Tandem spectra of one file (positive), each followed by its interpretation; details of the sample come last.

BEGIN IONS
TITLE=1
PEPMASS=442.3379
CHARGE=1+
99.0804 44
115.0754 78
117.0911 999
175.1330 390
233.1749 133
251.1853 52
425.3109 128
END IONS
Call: Mass differences fit NH3 to 425.3109. Fragments: 175.1330 C9H19O3+, 117.0911 C6H13O2+. Likely PPG (7), CC(O)COC(C)COC(C)COC(C)COC(C)COC(C)COC(C)CO (C21H44O8, [M+NH4]+). Likely class: Organooxygen compounds. tR 3.5 min.
Possible structures for C21H44O8 [M+NH4]+ (probability): PPG (7), CC(O)COC(C)COC(C)COC(C)COC(C)COC(C)COC(C)CO (0.76); CC(O)COCC(C)OCC(C)OCC(C)OCC(C)OCC(C)OCC(C)O (0.04); something else (0.20)

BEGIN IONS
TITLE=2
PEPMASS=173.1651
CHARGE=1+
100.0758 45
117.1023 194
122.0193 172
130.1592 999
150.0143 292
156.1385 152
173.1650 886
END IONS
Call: Mass differences fit NH3 to 156.1385, HNCO to 130.1592, C4H8 to 117.1023. Tentatively 1,1-dibutylurea, CCCCN(CCCC)C(N)=O (C9H20N2O, [M+H]+). Likely class: Organic carbonic acids and derivatives. tR 3.6 min.
Possible structures for C9H20N2O [M+H]+ (probability): 1,1-dibutylurea, CCCCN(CCCC)C(N)=O (0.52); something else (0.48)

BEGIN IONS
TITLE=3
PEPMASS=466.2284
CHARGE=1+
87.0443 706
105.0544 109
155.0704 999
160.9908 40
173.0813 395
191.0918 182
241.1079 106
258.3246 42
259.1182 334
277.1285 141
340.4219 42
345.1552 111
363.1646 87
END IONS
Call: Peaks explained: 173.0813 C8H13O4+, 155.0704 C8H11O3+, 87.0443 C4H7O2+. [M+NH4]+ of C20H32O11; a weak lead is CC(O)CC(=O)OC(C)CC(=O)OC(C)CC(=O)OC(C)CC(=O)OC(C)CC(=O)O or something close to it. Likely class: Carboxylic acids and derivatives. tR 3.6 min.
Possible structures for C20H32O11 [M+NH4]+ (probability): CC(O)CC(=O)OC(C)CC(=O)OC(C)CC(=O)OC(C)CC(=O)OC(C)CC(=O)O (0.46); something else (0.54)

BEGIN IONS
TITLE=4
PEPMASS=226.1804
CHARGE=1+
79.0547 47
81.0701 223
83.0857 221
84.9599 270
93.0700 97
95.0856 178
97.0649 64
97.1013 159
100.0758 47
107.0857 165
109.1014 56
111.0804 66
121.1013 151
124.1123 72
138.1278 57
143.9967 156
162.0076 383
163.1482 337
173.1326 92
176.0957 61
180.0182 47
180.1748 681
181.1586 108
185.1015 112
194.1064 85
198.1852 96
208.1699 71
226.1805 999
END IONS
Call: Mass differences fit H2O to 208.1699, CO to 198.1852, CH3NO to 181.1586, CH2O2 to 180.1748. Ion formula probably C13H24NO2+. tR 3.6 min.

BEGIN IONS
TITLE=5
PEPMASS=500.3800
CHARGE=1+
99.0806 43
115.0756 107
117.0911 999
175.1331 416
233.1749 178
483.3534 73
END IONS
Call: Fragment formulas: 233.1749 C12H25O4+, 175.1331 C9H19O3+, 117.0911 C6H13O2+, 115.0756 C6H11O2+. Likely PPG (8), CC(O)COC(C)COC(C)COC(C)COC(C)COC(C)COC(C)COC(C)CO (C24H50O9, [M+NH4]+). Likely class: Organooxygen compounds. tR 3.7 min.
Possible structures for C24H50O9 [M+NH4]+ (probability): PPG (8), CC(O)COC(C)COC(C)COC(C)COC(C)COC(C)COC(C)COC(C)CO (0.77); OCCCOCCCOCCCOCCCOCCCOCCCOCCCOCCCO (0.05); CC(O)COC(C)COC(C)COC(C)COCC(C)OCC(C)OCC(C)OCC(C)O (0.04); something else (0.14)

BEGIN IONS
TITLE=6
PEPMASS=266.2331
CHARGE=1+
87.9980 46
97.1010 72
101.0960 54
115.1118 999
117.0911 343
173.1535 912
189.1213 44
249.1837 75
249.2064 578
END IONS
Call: Mass differences fit NH3 to 249.2064. Assigned ions: 173.1535 C10H21O2+, 115.1118 C7H15O+. Tentatively Tri(propylene glycol) butyl ether, CCCCOCC(C)OCC(C)OCC(C)O (C13H28O4, [M+NH4]+). Likely class: Organooxygen compounds. tR 3.8 min.
Possible structures for C13H28O4 [M+NH4]+ (probability): Tri(propylene glycol) butyl ether, CCCCOCC(C)OCC(C)OCC(C)O (0.58); 3-[3-(3-butoxypropoxy)propoxy]propan-1-ol, CCCCOCCCOCCCOCCCO (0.08); something else (0.34)

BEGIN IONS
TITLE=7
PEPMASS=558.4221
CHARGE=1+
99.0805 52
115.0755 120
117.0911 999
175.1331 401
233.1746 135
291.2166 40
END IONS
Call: Fragments: 233.1746 C12H25O4+, 175.1331 C9H19O3+, 117.0911 C6H13O2+, 115.0755 C6H11O2+. Tentatively PPG (9), CC(O)COC(C)COC(C)COC(C)COC(C)COC(C)COC(C)COC(C)COC(C)CO (C27H56O10, [M+NH4]+). Likely class: Organooxygen compounds. tR 3.9 min.
Possible structures for C27H56O10 [M+NH4]+ (probability): PPG (9), CC(O)COC(C)COC(C)COC(C)COC(C)COC(C)COC(C)COC(C)COC(C)CO (0.67); something else (0.33)

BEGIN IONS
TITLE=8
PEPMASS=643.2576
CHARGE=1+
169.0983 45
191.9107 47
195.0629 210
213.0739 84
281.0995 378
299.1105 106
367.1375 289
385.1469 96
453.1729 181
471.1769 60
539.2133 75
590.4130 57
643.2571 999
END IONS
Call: Tentatively CC(O)CC(=O)OC(C)CC(=O)OC(C)CC(=O)OC(C)CC(=O)OC(C)CC(=O)OC(C)CC(=O)OC(C)CC(=O)O (C28H44O15, [M+Na]+). Likely class: Carboxylic acids and derivatives. tR 4.1 min.
Possible structures for C28H44O15 [M+Na]+ (probability): CC(O)CC(=O)OC(C)CC(=O)OC(C)CC(=O)OC(C)CC(=O)OC(C)CC(=O)OC(C)CC(=O)OC(C)CC(=O)O (0.66); something else (0.34)

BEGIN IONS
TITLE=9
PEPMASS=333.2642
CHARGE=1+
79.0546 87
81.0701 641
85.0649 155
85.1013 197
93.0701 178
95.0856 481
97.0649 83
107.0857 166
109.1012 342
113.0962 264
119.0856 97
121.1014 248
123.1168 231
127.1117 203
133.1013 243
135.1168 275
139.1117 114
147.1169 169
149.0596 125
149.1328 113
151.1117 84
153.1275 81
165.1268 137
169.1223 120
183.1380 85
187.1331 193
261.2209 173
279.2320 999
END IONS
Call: Mass differences fit 3 H2O to 279.2320. Fragments: 279.2320 C18H31O2+, 109.1012 C8H13+, 95.0856 C7H11+, 81.0701 C6H9+. Ion C18H37O5+, likely [M+H]+ of C18H36O5; structure open. Likely class: Fatty Acyls. tR 4.1 min.
Possible structures for C18H36O5 [M+H]+ (probability): 9,11,12-trihydroxyoctadecanoic acid, CCCCCCC(O)C(O)CC(O)CCCCCCCC(=O)O (0.09); 10,11,12-trihydroxyoctadecanoic acid, CCCCCCC(O)C(O)C(O)CCCCCCCCC(=O)O (0.06); 9,10,12-trihydroxyoctadecanoic acid, CCCCCCC(O)CC(O)C(O)CCCCCCCC(=O)O (0.05); something else (0.80)

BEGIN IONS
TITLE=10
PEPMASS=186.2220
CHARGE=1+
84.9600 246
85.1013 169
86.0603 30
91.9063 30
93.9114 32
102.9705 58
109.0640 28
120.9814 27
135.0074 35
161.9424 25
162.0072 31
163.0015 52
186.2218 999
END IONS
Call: Composition C12H28N+; not identified further. tR 4.2 min.

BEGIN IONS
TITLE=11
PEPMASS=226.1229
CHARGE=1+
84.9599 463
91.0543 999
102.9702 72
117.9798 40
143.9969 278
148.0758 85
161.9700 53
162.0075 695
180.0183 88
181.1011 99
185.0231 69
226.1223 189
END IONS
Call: Main product ions: 181.1011 C14H13+, 91.0543 C7H7+. Ion formula probably C15H16NO+. Much of the strong signal is not assigned to this ion. tR 4.2 min.

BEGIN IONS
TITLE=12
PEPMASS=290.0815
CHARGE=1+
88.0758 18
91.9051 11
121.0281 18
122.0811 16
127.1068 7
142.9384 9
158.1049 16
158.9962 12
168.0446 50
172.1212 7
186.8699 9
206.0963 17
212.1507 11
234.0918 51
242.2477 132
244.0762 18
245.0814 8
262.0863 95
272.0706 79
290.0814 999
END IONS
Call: Mass differences fit H2O to 272.0706, CO to 262.0863, CH2O2 to 244.0762. Main product ions: 272.0706 C18H10NO2+, 262.0863 C17H12NO2+. Ion C18H12NO3+, likely [M+H]+ of C18H11NO3; structure open. tR 4.2 min.

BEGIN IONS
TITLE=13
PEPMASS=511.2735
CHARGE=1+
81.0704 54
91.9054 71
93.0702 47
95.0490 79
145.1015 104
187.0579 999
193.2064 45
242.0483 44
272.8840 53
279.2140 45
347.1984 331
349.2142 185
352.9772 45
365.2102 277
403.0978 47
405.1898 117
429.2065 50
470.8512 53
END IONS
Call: By mass alone: 145.1015 C11H13+, 95.0490 C6H7O+, 81.0704 C6H9+. Formula: undetermined. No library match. tR 4.2 min.

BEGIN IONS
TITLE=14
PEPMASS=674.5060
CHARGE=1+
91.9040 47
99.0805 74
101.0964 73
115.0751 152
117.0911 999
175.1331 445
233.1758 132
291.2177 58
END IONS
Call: Likely PPG (11), CC(O)COC(C)COC(C)COC(C)COC(C)COC(C)COC(C)COC(C)COC(C)COC(C)COC(C)CO (C33H68O12, [M+NH4]+). Likely class: Organooxygen compounds. tR 4.3 min.
Possible structures for C33H68O12 [M+NH4]+ (probability): PPG (11), CC(O)COC(C)COC(C)COC(C)COC(C)COC(C)COC(C)COC(C)COC(C)COC(C)COC(C)CO (0.71); something else (0.29)

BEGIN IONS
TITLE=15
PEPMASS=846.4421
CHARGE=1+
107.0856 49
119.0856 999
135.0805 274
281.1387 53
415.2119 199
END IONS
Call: By mass alone: 135.0805 C9H11O+, 119.0856 C9H11+. Formula: undetermined. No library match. tR 4.5 min.

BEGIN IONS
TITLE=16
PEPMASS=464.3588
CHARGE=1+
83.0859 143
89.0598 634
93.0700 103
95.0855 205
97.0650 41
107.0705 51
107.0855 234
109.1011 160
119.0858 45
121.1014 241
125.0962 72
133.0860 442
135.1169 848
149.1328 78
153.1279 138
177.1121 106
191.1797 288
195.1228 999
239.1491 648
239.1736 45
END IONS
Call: Ion C24H50NO7+, likely [M+NH4]+ of C24H46O7; structure open. A better scan would help confirm this. tR 4.5 min.

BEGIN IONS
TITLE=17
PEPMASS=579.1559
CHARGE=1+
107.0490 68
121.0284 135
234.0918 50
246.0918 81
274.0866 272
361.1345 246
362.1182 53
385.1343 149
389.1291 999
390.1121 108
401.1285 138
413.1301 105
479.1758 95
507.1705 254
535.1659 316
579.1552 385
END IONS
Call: Mass differences fit CO2 to 535.1659. Ion formula probably C36H23N2O6+. tR 4.5 min.

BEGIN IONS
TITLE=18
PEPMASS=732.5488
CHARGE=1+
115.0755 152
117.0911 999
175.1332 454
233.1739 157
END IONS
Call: Fragments: 175.1332 C9H19O3+, 117.0911 C6H13O2+, 115.0755 C6H11O2+. Likely PPG (12), CC(O)COC(C)COC(C)COC(C)COC(C)COC(C)COC(C)COC(C)COC(C)COC(C)COC(C)COC(C)CO (C36H74O13, [M+NH4]+). Likely class: Organooxygen compounds. tR 4.5 min.
Possible structures for C36H74O13 [M+NH4]+ (probability): PPG (12), CC(O)COC(C)COC(C)COC(C)COC(C)COC(C)COC(C)COC(C)COC(C)COC(C)COC(C)COC(C)CO (0.88); something else (0.12)

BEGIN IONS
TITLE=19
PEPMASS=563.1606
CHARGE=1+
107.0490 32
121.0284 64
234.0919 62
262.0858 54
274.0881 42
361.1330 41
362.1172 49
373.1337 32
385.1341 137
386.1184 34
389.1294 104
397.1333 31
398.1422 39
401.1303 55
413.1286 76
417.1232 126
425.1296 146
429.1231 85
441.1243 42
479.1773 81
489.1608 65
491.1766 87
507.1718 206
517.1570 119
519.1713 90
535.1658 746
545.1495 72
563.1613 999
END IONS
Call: Mass differences fit CO to 535.1658, CO2 to 519.1713. Ion formula probably C36H23N2O5+. tR 4.5 min.

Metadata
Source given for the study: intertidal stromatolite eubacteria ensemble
Mass spectrometer: Q Exactive
Preparation in this study: Stromatolite extracts and Combiflash C18 fractions analysed by LC-MS/MS on a Q Exactive.
Run details: setting: intertidal pool
Study: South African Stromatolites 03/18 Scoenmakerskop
